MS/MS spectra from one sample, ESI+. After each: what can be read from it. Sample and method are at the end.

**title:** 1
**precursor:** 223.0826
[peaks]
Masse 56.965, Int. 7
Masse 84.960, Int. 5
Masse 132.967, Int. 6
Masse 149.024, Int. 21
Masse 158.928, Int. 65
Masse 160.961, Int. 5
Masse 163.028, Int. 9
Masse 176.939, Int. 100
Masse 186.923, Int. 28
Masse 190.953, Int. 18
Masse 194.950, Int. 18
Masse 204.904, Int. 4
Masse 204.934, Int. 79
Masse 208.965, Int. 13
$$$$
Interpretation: Likely inorganic or metal-containing ion. Retention 3.8 min.

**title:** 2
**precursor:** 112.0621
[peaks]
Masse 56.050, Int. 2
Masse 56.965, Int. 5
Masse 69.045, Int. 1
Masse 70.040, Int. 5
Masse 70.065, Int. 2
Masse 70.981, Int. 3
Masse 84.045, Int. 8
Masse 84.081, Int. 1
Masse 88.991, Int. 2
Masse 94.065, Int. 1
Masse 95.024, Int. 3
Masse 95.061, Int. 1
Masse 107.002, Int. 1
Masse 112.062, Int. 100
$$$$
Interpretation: Ion formula C3H6N5+; adduct and structure open. Retention 3.8 min.

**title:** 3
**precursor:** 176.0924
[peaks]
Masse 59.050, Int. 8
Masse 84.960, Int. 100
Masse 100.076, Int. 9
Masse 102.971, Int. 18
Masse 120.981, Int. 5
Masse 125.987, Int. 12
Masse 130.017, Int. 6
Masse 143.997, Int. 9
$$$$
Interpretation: Best ion formula, uncertain: C7H14NO4+. Retention 4.0 min.

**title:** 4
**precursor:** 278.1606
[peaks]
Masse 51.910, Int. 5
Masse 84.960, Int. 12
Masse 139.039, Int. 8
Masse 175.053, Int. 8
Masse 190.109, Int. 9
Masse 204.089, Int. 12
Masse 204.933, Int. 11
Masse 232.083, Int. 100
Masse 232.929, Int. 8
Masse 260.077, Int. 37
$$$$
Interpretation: Best ion formula, uncertain: C12H24NO6+. This ion alone may not settle the call. Much of the strong signal is not assigned to this ion. Retention 4.0 min.

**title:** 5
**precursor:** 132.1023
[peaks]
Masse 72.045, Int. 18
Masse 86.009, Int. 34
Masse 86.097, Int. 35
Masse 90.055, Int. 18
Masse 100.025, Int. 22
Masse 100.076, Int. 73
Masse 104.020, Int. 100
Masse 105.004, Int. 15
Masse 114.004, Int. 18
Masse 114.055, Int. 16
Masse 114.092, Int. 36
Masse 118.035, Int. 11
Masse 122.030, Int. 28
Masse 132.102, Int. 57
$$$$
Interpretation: C6H14NO2+; most likely C6H13NO2 as [M+H]+. No structure assigned. Retention 4.0 min.

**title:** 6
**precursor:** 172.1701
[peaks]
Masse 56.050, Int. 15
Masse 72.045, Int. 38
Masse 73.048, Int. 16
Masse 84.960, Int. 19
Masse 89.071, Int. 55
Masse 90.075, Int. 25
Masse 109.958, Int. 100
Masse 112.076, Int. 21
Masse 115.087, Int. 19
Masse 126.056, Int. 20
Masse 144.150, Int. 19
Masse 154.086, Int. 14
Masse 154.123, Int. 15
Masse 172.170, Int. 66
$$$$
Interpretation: Best ion formula, uncertain: C10H22NO+. Retention 4.1 min.

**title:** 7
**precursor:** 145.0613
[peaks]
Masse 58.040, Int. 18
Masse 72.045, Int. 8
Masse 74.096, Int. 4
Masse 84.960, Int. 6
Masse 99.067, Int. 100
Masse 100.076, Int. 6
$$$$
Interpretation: Best ion formula, uncertain: C5H9N2O3+. This scan alone may not settle the call. Retention 4.2 min.

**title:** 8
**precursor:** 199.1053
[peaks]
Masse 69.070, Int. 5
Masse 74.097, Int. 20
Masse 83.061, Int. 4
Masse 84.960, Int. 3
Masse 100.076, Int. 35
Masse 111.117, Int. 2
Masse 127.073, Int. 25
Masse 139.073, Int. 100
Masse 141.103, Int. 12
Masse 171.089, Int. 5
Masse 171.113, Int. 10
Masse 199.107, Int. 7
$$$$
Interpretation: C9H15N2O3+; most likely C9H14N2O3 as [M+H]+. No structure assigned. Retention 4.2 min.

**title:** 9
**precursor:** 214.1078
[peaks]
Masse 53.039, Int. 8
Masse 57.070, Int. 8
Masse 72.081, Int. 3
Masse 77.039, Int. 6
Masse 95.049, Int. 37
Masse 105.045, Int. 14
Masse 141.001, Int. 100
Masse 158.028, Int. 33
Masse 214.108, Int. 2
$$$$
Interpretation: Best ion formula, uncertain: C10H16NO4+. This spectrum alone may not be enough to confirm it. Much of the strong signal is not assigned to this ion. Retention 4.3 min.

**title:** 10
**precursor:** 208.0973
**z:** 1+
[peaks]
Masse 88.885, Int. 16
Masse 92.026, Int. 100 <C6H4O+•>
Masse 112.051, Int. 67
Masse 114.078, Int. 81
Masse 118.050, Int. 27 <C4H8NO3+ loss of C7H6>
Masse 128.003, Int. 13
Masse 140.034, Int. 14 <C6H6NO3+ loss of C5H8>
Masse 150.056, Int. 16 <C8H8NO2+ loss of C3H6O>
Masse 164.071, Int. 50 <C9H10NO2+ loss of C2H4O>
Masse 192.066, Int. 37 <C10H10NO3+ loss of CH4>
Masse 192.101, Int. 21
Masse 192.116, Int. 21
$$$$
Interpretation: Best ion formula, uncertain: C11H14NO3+. Retention 4.3 min.

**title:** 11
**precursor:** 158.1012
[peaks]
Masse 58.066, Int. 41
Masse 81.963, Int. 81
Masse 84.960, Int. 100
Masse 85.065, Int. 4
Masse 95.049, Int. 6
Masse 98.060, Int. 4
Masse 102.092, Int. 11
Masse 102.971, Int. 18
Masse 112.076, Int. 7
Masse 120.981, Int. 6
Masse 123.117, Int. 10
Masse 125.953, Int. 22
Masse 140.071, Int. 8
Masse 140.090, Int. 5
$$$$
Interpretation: Fragments with one fitting formula: 58.066 C3H8N+. Retention 4.4 min.

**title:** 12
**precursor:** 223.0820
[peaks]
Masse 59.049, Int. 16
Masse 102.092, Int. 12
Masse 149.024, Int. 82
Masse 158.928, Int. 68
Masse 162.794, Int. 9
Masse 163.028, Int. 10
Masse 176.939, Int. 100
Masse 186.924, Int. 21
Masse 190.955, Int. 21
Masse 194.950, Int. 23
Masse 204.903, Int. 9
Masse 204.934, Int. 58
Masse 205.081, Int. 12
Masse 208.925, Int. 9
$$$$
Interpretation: Likely inorganic or metal-containing ion. Retention 4.4 min.

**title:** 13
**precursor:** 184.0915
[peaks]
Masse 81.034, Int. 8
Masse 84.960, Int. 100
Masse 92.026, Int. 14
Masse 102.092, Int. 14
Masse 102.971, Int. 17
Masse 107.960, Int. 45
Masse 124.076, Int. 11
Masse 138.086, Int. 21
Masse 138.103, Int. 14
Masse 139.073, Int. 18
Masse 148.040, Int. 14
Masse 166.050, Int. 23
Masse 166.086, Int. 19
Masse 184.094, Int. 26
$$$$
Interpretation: Neutral losses: CH2O2 to 138.086. Fragments with one fitting formula: 138.103 C7H12N3+. Retention 4.5 min.

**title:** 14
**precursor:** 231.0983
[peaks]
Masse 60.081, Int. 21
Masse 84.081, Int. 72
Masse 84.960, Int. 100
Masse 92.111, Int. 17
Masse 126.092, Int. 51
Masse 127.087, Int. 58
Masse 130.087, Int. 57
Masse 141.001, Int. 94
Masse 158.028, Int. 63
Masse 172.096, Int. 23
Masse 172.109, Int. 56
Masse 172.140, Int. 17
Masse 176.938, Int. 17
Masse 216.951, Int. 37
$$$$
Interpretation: Ion formula C9H15N2O5+; adduct and structure open. This scan alone may not settle the call. Retention 4.6 min.

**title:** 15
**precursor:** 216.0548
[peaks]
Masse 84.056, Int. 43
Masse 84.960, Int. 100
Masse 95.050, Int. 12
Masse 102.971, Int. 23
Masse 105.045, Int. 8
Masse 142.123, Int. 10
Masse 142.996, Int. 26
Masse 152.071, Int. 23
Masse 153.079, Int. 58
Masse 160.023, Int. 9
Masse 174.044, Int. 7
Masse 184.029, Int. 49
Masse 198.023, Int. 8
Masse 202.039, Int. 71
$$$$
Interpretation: Neutral losses: CH4O to 184.029. Fragments with one fitting formula: 152.071 C8H10NO2+, 105.045 C6H5N2+, 95.050 C6H7O+, 84.056 C3H6N3+. Retention 4.6 min.

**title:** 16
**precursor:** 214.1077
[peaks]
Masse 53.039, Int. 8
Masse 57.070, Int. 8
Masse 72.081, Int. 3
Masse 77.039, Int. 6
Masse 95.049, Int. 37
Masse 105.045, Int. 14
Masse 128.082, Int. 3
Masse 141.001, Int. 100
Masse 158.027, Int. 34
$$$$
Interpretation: Fragments with one fitting formula: 105.045 C6H5N2+, 95.049 C6H7O+, 77.039 C6H5+, 57.070 C4H9+, 53.039 C4H5+. Retention 4.7 min.

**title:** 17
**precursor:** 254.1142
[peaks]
Masse 56.050, Int. 43 <C3H6N+>
Masse 72.081, Int. 37 <C4H10N+>
Masse 74.061, Int. 20 <C3H8NO+>
Masse 87.044, Int. 20 <C4H7O2+>
Masse 98.097, Int. 37 <C6H12N+>
Masse 98.984, Int. 42
Masse 104.107, Int. 30
Masse 105.070, Int. 37 <C8H9+>
Masse 116.107, Int. 39
Masse 133.065, Int. 39 <C9H9O+>
Masse 177.055, Int. 100 <C10H9O3+ loss of CH7N3O>
Masse 190.179, Int. 20
Masse 194.082, Int. 30 <C10H12NO3+ loss of CH4N2O>
Masse 212.091, Int. 75
$$$$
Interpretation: C11H16N3O4+; most likely C11H15N3O4 as [M+H]+. No structure assigned. This scan alone may not settle the call. Retention 4.8 min.

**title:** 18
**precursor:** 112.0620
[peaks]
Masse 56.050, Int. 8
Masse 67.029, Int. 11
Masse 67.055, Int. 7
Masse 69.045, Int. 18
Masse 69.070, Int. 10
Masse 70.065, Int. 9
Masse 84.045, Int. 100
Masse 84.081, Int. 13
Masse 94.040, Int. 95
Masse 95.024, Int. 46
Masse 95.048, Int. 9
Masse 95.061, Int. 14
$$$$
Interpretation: C3H6N5+; most likely C3H5N5 as [M+H]+. No structure assigned. Retention 4.8 min.

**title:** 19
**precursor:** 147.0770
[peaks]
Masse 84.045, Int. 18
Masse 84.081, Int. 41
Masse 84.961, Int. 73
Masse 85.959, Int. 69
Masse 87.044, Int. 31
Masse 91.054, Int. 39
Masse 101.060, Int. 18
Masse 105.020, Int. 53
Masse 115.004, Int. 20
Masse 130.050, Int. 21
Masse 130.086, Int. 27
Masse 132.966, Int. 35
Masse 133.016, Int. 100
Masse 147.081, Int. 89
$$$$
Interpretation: Best ion formula, uncertain: C5H11N2O3+. Retention 4.9 min.

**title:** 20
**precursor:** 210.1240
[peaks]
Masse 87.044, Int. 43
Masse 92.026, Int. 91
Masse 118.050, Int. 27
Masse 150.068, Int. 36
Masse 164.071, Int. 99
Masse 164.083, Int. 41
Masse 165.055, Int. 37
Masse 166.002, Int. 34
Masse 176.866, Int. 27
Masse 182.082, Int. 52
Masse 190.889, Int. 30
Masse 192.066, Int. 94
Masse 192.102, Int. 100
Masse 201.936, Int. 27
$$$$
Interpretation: Neutral losses: C2H6O to 164.083. Fragments with one fitting formula: 87.044 C4H7O2+. Retention 4.9 min.

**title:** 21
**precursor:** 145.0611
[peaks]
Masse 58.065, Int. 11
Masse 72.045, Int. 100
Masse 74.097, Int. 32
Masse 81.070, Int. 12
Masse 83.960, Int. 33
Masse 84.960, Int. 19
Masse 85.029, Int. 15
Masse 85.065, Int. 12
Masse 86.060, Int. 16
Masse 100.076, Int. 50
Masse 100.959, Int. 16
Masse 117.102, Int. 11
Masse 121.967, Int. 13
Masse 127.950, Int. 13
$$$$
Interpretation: Best ion formula, uncertain: C5H9N2O3+. Retention 4.9 min.

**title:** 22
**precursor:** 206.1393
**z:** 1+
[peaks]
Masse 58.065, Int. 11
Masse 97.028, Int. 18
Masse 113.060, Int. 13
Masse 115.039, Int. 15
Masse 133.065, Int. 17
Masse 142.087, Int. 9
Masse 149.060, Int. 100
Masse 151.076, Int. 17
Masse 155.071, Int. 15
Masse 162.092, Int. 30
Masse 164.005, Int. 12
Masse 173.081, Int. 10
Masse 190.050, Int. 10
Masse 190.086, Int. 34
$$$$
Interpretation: Best ion formula, uncertain: C9H20NO4+. This spectrum alone may not be enough to confirm it. Much of the strong signal is not assigned to this ion. Retention 5.0 min.

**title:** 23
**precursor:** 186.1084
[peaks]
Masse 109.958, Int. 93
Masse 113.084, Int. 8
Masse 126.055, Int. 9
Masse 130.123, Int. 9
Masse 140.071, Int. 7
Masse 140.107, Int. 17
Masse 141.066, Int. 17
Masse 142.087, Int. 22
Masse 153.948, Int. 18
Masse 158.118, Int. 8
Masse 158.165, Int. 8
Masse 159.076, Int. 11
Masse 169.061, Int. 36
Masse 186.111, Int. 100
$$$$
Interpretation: Unassigned. Retention 5.0 min.

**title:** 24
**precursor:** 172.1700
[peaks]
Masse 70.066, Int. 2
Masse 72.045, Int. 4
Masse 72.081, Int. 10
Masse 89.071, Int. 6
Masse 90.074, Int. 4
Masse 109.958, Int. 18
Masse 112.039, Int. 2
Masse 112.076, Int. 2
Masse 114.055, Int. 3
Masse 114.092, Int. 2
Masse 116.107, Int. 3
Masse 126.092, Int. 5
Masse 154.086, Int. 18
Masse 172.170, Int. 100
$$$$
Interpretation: Best ion formula, uncertain: C10H22NO+. This scan alone may not settle the call. Retention 5.1 min.

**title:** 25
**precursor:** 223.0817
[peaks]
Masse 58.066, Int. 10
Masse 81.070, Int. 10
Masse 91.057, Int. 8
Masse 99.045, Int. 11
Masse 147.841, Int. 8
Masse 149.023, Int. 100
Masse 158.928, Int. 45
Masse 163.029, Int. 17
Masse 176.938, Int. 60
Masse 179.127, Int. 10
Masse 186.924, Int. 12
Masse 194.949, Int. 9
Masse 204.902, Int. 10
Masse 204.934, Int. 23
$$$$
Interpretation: Likely inorganic or metal-containing ion. This scan alone may not settle the call. Retention 5.1 min.

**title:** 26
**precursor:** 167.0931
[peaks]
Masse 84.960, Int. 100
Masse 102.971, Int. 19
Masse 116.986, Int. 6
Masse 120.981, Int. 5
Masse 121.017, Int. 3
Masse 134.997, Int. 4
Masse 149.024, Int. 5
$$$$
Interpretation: Best ion formula, uncertain: C7H11N4O+. This ion alone may not settle the call. Much of the strong signal is not assigned to this ion. Retention 5.1 min.

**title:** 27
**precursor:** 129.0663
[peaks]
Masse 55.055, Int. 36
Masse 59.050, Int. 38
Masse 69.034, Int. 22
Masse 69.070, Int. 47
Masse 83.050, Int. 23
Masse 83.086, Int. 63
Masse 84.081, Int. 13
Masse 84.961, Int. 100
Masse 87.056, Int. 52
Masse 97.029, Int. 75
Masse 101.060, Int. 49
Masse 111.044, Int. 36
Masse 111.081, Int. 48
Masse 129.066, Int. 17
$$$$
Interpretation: C5H9N2O2+; most likely C5H8N2O2 as [M+H]+. No structure assigned. Retention 5.1 min.

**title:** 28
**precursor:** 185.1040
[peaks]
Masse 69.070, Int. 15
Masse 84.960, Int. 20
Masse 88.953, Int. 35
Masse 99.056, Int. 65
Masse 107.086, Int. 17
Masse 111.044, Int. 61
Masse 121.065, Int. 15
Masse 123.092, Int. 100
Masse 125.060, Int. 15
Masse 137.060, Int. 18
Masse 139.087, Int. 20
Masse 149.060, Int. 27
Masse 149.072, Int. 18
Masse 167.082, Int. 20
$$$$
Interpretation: Best ion formula, uncertain: C7H13N4O2+. Retention 5.2 min.

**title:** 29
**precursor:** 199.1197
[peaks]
Masse 69.070, Int. 9 <C5H9+>
Masse 72.045, Int. 3
Masse 74.097, Int. 48 <C4H12N+>
Masse 83.086, Int. 4 <C6H11+>
Masse 84.960, Int. 3
Masse 93.070, Int. 2
Masse 100.076, Int. 100 <C5H10NO+ loss of C3H5N3O>
Masse 111.117, Int. 4
Masse 123.056, Int. 12 <C6H7N2O+ loss of C2H8N2O>
Masse 153.102, Int. 2
Masse 154.062, Int. 10 <C6H8N3O2+ loss of C2H7N>
Masse 171.088, Int. 2
Masse 181.099, Int. 5
Masse 182.082, Int. 3
$$$$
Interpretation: C8H15N4O2+; most likely C8H14N4O2 as [M+H]+. No structure assigned. Retention 5.2 min.

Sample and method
Instrument: Q Exactive
Preparation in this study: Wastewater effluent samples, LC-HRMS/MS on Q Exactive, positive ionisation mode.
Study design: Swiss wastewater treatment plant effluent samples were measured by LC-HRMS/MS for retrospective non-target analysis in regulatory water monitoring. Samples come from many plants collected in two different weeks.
This injection: material: wastewater effluent; method: positive mode LC-MS/MS Q Exactive
Study: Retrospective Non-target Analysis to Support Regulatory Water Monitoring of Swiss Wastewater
